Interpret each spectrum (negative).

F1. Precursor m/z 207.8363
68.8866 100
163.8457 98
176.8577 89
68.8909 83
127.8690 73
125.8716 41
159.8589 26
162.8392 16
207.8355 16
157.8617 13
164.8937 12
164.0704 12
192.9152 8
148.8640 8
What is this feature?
Likely inorganic or metal-containing ion. The spectrum may be mixed. RT 1962 s. Energy setting: 21.5.

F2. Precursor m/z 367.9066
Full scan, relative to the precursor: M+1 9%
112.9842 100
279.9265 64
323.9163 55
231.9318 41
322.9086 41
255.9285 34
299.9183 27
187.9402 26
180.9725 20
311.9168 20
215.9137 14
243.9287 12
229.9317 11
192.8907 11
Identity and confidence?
Likely inorganic or metal-containing ion. RT 1970 s. Energy setting: 21.5.

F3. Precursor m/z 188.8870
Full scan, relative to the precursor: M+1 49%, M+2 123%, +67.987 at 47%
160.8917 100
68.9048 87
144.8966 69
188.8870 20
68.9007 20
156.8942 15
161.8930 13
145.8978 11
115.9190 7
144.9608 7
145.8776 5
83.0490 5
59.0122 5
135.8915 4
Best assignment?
Likely inorganic or metal-containing ion. RT 1956 s. Energy setting: 21.5.

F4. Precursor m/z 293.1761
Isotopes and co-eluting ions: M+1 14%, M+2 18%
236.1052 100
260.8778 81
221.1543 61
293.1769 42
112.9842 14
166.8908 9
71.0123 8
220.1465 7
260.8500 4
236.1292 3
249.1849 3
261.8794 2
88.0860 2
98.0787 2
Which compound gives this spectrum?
C17H25O4-; most likely C17H26O4 as [M-H]-. No structure assigned. A better scan would help confirm this. RT 1966 s. Energy setting: 21.5.
Peak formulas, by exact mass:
  221.1543: C14H21O2- loss of C3H4O2
  236.1052: C13H16O4-•
  293.1769: precursor

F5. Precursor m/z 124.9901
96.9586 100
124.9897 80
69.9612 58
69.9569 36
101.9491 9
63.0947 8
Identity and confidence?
Likely inorganic or metal-containing ion. RT 1970 s. Energy setting: 21.5.

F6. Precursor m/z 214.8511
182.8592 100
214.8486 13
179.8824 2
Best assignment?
Likely inorganic or metal-containing ion. A better scan would help confirm this. The spectrum may be mixed. RT 1958 s. Energy setting: 21.5.

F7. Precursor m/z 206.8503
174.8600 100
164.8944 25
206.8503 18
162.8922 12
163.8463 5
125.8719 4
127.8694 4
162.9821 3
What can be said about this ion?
Likely inorganic or metal-containing ion. The spectrum may be mixed. RT 1950 s. Energy setting: 21.5.

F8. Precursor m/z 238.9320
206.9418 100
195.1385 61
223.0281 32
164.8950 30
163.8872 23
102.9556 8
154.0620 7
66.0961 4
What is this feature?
Likely inorganic or metal-containing ion. The spectrum may be mixed. RT 1957 s. Energy setting: 21.5.

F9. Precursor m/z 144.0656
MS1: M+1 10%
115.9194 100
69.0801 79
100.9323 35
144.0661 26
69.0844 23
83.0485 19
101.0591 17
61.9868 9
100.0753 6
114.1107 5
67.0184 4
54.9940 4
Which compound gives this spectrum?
Likely inorganic or metal-containing ion. A better scan would help confirm this. RT 1954 s. Energy setting: 21.5.

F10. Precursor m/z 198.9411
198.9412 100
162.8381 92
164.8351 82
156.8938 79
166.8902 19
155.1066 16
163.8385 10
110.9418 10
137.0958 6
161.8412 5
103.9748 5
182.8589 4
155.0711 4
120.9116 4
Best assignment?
Likely inorganic or metal-containing ion. The spectrum may be mixed. RT 1960 s. Energy setting: 21.5.

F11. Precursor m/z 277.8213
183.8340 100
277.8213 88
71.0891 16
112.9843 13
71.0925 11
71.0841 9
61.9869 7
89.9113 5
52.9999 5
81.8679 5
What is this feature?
Likely inorganic or metal-containing ion. RT 1949 s. Energy setting: 21.5.

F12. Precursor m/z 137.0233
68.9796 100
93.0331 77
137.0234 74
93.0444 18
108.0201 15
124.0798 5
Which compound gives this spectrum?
Losses from the precursor: CO2 to 93.0331. No confident formula. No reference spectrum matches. RT 1965 s. Energy setting: 21.5.

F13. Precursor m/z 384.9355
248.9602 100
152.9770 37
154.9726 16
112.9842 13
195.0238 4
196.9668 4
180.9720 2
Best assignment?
Likely inorganic or metal-containing ion. RT 1964 s. Energy setting: 21.5.

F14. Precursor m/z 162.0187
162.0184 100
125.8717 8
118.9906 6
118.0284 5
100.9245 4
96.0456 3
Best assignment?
Likely inorganic or metal-containing ion. A better scan would help confirm this. RT 1954 s. Energy setting: 21.5.

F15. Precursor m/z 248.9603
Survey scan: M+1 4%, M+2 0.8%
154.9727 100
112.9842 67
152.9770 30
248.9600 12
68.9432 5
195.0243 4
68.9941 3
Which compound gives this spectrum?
Likely inorganic or metal-containing ion. RT 1966 s. Energy setting: 21.5.

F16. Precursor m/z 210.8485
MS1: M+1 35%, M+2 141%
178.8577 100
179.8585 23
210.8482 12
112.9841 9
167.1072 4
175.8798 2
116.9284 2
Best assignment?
Likely inorganic or metal-containing ion. RT 1961 s. Energy setting: 21.5.

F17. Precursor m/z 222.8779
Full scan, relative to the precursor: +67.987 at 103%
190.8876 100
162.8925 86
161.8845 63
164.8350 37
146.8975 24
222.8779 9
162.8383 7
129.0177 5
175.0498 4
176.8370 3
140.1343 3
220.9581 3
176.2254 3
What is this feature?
Likely inorganic or metal-containing ion. RT 1969 s. Energy setting: 21.5.

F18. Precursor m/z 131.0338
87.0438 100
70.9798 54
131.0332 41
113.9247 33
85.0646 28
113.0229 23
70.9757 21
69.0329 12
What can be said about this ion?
Losses from the precursor: CO2 to 87.0438. No confident formula. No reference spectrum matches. The spectrum may be mixed. RT 1967 s. Energy setting: 21.5.

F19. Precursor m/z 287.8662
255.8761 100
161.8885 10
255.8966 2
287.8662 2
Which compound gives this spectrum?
Likely inorganic or metal-containing ion. A better scan would help confirm this. RT 1965 s. Energy setting: 21.5.

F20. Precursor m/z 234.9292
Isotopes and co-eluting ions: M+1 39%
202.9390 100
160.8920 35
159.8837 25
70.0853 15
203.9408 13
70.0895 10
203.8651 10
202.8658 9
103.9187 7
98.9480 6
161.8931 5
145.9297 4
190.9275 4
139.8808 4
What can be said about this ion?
Likely inorganic or metal-containing ion. RT 1957 s. Energy setting: 21.5.

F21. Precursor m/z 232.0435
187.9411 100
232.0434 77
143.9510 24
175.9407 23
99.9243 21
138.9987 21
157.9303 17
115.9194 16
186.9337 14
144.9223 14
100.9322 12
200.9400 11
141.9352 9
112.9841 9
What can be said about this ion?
Likely inorganic or metal-containing ion. The spectrum may be mixed. RT 1959 s. Energy setting: 21.5.

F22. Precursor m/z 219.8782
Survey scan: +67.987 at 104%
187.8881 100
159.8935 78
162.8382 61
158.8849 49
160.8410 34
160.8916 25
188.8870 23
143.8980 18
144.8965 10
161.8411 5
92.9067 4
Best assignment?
Likely inorganic or metal-containing ion. RT 1957 s. Energy setting: 21.5.

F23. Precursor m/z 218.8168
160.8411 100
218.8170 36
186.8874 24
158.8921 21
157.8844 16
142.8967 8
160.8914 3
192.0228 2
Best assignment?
Likely inorganic or metal-containing ion. The spectrum may be mixed. RT 1949 s. Energy setting: 21.5.

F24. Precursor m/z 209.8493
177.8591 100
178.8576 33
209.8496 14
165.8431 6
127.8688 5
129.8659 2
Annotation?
Likely inorganic or metal-containing ion. RT 1950 s. Energy setting: 21.5.

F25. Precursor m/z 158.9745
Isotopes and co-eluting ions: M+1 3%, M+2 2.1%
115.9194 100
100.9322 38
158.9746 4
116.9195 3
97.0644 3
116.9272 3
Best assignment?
Likely inorganic or metal-containing ion. RT 1964 s. Energy setting: 21.5.

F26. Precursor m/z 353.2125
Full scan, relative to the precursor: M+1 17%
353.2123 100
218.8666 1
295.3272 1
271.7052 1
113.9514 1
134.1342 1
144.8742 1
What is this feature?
The ion is C23H29O3-. A better scan would help confirm this. RT 1953 s. Energy setting: 21.5.

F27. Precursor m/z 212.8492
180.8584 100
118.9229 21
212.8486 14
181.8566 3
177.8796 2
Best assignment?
Likely inorganic or metal-containing ion. RT 1958 s. Energy setting: 21.5.

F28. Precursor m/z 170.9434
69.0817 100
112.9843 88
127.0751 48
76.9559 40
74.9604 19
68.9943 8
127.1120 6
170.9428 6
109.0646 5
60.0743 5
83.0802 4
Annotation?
Likely inorganic or metal-containing ion. The spectrum may be mixed. RT 1969 s. Energy setting: 21.5.

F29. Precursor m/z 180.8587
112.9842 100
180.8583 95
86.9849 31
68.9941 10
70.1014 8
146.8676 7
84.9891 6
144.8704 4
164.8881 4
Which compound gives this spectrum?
Likely inorganic or metal-containing ion. The spectrum may be mixed. RT 1955 s. Energy setting: 21.5.

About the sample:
Organism: Solanum lycopersicum
Acquired on: Thermo Q Exactive Plus Orbitrap
Material: roots
Method: C30 reversed phase, negative mode
Treatment: hypoxia (48 h waterlogging)
Strain: Moneymaker
Extract: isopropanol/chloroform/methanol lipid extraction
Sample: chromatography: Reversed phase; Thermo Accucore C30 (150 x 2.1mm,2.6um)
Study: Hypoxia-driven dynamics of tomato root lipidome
